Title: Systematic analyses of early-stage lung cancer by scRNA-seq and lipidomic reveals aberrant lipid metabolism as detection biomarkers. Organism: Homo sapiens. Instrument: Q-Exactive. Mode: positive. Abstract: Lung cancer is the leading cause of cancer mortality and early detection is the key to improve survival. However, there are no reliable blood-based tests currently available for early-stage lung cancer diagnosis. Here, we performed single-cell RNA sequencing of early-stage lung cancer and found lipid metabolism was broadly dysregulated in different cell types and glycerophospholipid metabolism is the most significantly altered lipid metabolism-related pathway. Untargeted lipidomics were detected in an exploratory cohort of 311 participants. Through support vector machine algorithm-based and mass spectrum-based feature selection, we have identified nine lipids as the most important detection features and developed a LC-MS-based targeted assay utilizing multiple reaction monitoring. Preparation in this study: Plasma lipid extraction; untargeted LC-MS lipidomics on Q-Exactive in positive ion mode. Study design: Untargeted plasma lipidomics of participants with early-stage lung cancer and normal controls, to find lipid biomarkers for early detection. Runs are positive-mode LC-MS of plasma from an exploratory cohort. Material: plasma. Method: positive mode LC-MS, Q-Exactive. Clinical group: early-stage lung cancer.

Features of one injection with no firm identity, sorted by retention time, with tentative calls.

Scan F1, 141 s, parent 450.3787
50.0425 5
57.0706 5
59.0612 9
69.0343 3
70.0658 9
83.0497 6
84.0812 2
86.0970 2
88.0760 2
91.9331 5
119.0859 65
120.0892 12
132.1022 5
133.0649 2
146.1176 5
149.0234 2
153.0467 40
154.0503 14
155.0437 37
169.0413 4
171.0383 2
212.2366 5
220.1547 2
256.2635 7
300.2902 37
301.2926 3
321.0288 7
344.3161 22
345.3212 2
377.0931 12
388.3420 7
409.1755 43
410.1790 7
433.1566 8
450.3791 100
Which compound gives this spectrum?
Likely formula C24H51NO6 ([M+H]+, ion C24H52NO6+).
Chance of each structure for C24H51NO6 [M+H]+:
  CCCCCCCCCCCCN(CCOCCOCCO)CCOCCOCCO: 0.21
  CCCCCCCCCCCCN(CCOCCO)CCOCCOCCOCCO (in silico): 0.06
  something else: 0.73

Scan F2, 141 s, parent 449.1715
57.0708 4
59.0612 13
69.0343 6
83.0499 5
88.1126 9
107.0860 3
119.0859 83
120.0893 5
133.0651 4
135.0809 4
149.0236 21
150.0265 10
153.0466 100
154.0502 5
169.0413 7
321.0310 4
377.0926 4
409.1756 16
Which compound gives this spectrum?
Tentative composition C24H30ClO6+.

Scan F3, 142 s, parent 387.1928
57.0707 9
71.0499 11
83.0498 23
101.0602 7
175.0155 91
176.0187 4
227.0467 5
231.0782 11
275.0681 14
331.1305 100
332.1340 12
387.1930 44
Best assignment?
Tentative composition C21H27N2O5+.

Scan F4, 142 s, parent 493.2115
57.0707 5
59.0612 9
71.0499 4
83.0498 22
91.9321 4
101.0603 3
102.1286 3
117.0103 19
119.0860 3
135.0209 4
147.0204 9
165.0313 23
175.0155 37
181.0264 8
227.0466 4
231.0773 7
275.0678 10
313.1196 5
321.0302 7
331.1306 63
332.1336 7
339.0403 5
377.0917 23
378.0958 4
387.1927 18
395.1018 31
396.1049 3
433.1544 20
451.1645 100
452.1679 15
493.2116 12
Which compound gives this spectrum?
Tentative composition C22H39O8P2+. This ion alone may not settle the call.

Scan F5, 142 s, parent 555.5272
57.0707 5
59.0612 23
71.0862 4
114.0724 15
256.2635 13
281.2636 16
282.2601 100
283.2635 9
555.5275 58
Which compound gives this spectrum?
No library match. Formula: undetermined. Fragments with one fitting formula: 59.0612 C2H7N2+, 57.0707 C4H9+.

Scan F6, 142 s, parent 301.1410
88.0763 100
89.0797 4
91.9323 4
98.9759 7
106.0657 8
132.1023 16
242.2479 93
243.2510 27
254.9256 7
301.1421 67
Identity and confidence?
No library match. Formula: undetermined. Fragments with one fitting formula: 106.0657 C7H8N+, 88.0763 C4H10NO+.

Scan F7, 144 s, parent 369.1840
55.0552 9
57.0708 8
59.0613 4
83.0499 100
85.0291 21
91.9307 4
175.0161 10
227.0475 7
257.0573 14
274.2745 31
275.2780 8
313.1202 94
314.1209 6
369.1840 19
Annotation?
Tentative composition C21H25N2O4+. This scan alone may not settle the call.

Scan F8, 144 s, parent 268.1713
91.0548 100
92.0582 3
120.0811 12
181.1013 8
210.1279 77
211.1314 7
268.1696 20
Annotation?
Fragment formulas: 210.1279 C15H16N+, 91.0548 C7H7+. [M+H]+ of C18H21NO; best candidate, uncertain: 4-(dibenzylamino)butan-2-one, CC(=O)CCN(Cc1ccccc1)Cc1ccccc1. Class: Benzene and substituted derivatives.
Chance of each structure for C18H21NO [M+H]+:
  4-(dibenzylamino)butan-2-one, CC(=O)CCN(Cc1ccccc1)Cc1ccccc1: 0.61
  something else: 0.39

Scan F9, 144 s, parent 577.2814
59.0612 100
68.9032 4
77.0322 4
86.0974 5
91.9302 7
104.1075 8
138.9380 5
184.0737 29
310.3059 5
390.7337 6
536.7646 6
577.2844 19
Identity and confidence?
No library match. Formula: undetermined. Fragments with one fitting formula: 104.1075 C5H14NO+, 59.0612 C2H7N2+.

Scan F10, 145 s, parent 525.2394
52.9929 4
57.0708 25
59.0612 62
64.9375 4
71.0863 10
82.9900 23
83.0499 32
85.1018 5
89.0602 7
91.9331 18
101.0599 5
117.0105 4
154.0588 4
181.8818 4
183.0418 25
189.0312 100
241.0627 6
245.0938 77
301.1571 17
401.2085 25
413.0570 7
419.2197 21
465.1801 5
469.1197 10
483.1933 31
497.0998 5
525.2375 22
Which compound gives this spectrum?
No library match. Formula: undetermined. Mass differences fit C3H6 to 483.1933. Fragments with one fitting formula: 89.0602 C4H9O2+, 85.1018 C6H13+, 71.0863 C5H11+, 59.0612 C2H7N2+, 57.0708 C4H9+.

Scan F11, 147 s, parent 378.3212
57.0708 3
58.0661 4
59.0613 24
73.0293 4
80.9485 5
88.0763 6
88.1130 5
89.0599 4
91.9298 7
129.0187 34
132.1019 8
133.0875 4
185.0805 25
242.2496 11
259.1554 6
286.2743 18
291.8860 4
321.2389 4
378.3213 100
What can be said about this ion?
Main product ions: 286.2743 C17H36NO2+, 242.2496 C15H32NO+, 132.1019 C6H14NO2+, 88.1130 C5H14N+, 88.0763 C4H10NO+, 58.0661 C3H8N+. Likely formula C20H44NO5 ([M]+, ion C20H44NO5+).

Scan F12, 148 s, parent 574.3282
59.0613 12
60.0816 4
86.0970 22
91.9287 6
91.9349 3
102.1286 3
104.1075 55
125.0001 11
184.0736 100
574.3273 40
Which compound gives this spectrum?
Tentative composition C26H54ClNO8P+. This scan alone may not settle the call.
Chance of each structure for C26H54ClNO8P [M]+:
  CCCCCCCCC(O)C(Cl)CCCCCCCC(=O)OC(CO)CO[P+]([O-])(O)OCC[N+](C)(C)C: 0.12
  something else: 0.88

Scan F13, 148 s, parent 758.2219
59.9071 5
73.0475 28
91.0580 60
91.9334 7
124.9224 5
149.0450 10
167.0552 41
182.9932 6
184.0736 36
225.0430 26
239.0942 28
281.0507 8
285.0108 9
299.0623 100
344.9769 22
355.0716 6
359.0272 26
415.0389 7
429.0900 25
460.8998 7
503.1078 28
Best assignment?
Reads as siloxane background ion.

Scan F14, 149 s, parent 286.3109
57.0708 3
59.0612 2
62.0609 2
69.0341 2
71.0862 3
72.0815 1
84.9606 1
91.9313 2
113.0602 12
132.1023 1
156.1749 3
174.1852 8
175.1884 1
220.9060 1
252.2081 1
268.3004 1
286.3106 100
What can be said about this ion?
Fragments: 174.1852 C10H24NO+, 156.1749 C10H22N+, 71.0862 C5H11+. Likely formula C18H39NO ([M+H]+, ion C18H40NO+). Class: Organonitrogen compounds.
Chance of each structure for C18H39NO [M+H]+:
  2-(dioctylamino)ethanol, CCCCCCCCN(CCO)CCCCCCCC: 0.08
  2-[bis(2-ethylhexyl)amino]ethanol, CCCCC(CC)CN(CCO)CC(CC)CCCC: 0.03
  something else: 0.89

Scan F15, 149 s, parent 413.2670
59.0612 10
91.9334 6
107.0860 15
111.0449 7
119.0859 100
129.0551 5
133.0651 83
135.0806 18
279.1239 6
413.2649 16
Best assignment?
[M+Na]+ of C24H38O4; a weak lead is 7alpha-hydroxy-3-oxo-5beta-cholan-24-oate, CC(CCC(=O)O)C1CCC2C3C(O)CC4CC(=O)CCC4(C)C3CCC12C or something close to it. This scan alone may not settle the call.
Chance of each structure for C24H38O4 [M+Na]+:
  7alpha-hydroxy-3-oxo-5beta-cholan-24-oate, CC(CCC(=O)O)C1CCC2C3C(O)CC4CC(=O)CCC4(C)C3CCC12C: 0.19
  CC(CCC(=O)O)C1CCC2C3CC(=O)C4CC(O)CCC4(C)C3CCC12C: 0.12
  Apocholic acid, CC(CCC(=O)O)C1CCC2=C3CCC4CC(O)CCC4(C)C3CC(O)C21C: 0.10
  3beta-Hydroxy-11-oxo-5beta-cholan-24-oic Acid, CC(CCC(=O)O)C1CCC2C3CCC4CC(O)CCC4(C)C3C(=O)CC12C: 0.05
  something else: 0.54

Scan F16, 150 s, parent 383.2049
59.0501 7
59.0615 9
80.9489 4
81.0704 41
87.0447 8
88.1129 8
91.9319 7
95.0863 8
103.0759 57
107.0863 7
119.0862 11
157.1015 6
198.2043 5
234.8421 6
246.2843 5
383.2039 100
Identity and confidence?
[M+Na]+ of C18H32O7; best candidate, uncertain: Tributyl citrate, CCCCOC(=O)CC(O)(CC(=O)OCCCC)C(=O)OCCCC. This scan alone may not settle the call.
Chance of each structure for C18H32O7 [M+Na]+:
  Tributyl citrate, CCCCOC(=O)CC(O)(CC(=O)OCCCC)C(=O)OCCCC: 0.66
  something else: 0.34
